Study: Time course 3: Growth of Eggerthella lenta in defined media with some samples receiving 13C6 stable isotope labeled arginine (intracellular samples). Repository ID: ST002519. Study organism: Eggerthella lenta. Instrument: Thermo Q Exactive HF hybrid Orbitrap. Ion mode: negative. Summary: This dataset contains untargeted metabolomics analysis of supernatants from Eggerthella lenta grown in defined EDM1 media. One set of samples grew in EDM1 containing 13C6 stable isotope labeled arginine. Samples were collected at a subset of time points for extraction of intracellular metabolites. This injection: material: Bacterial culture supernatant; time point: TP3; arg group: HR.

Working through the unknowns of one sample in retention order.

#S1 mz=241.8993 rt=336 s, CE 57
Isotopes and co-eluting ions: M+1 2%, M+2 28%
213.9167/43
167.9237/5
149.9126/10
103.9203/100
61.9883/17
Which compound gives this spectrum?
Reads as inorganic or metal-containing ion.

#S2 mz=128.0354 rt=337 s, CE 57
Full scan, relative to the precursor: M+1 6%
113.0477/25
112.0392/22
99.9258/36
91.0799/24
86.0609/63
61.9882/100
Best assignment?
Ion formula C5H6NO3-; adduct and structure open. A better scan would help confirm this. Some main peaks are unassigned, so the spectrum may be mixed.

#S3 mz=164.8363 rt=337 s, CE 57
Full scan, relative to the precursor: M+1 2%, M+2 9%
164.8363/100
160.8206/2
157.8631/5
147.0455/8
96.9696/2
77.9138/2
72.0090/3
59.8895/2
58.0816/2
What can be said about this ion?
Reads as inorganic or metal-containing ion. A better scan would help confirm this.
